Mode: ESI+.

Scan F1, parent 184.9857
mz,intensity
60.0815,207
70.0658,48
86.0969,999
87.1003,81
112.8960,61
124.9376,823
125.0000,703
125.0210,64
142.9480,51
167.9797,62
Likely inorganic or metal-containing ion. This scan alone may not settle the call. (p = 0.78). Retention 0.2 min.

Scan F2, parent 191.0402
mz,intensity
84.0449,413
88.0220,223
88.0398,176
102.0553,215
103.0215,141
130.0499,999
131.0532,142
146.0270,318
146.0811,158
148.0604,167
No confident match or formula. Retention 0.3 min.

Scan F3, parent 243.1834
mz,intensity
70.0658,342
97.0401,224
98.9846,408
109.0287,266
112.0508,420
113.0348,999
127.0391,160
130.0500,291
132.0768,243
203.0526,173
Fragments with one fitting formula: 113.0348 C4H5N2O2+, 112.0508 C4H6N3O+, 97.0401 C4H5N2O+. Retention 0.3 min.

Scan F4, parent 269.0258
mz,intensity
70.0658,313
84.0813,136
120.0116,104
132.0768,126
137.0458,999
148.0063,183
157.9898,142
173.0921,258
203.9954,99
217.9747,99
C7H13N2O5S2+; most likely C7H12N2O5S2 as [M+H]+. No structure assigned. Likely class: Carboxylic acids and derivatives. This scan alone may not settle the call. (p = 0.89). Retention 0.3 min.
Assigned peaks: 173.0921 = C7H13N2O3+ (loss of O2S2); 148.0063 = C4H6NO3S+ (loss of C3H7NO2S); 137.0458 = C5H13S2+ (loss of C2N2O5); 120.0116 = C3H6NO2S+ (loss of C4H7NO3S); 84.0813 = C5H10N+ (loss of C2H3NO5S2); 70.0658 = C4H8N+ (loss of C3H5NO5S2)
Ranked candidates for C7H12N2O5S2 [M+H]+: NC(CSSCC(NC=O)C(=O)O)C(=O)O (in silico), p=0.13; something else, p=0.87

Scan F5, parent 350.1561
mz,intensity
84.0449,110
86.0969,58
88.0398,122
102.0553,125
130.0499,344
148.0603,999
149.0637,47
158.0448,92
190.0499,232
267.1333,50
C13H24N3O8+; most likely C13H20N2O8 as [M+NH4]+. No structure assigned. (p = 0.82). Retention 0.4 min.
Assigned peaks: 190.0499 = C10H8NO3+ (loss of C3H16N2O5); 158.0448 = C6H8NO4+ (loss of C7H16N2O4); 148.0603 = C5H10NO4+; 130.0499 = C5H8NO3+; 102.0553 = C4H8NO2+; 88.0398 = C3H6NO2+; 86.0969 = C5H12N+; 84.0449 = C4H6NO+

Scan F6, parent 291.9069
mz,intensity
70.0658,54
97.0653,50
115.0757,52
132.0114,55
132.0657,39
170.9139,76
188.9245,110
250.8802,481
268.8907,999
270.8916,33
Likely inorganic or metal-containing ion. (p = 0.80). Retention 0.5 min.

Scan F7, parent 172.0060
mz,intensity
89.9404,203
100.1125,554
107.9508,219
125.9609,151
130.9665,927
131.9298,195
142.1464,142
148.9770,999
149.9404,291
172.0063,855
No annotation. Retention 1.7 min.

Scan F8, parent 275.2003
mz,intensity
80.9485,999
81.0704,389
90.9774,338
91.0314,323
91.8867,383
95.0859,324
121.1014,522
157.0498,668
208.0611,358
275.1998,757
Composition C18H27O2+; not identified further. Another ion of the same compound would help confirm this. Retention 4.5 min.

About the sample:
Species: Homo sapiens
MS platform: Q Exactive
Study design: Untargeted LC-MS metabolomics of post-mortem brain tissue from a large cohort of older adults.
Material: brain tissue
Data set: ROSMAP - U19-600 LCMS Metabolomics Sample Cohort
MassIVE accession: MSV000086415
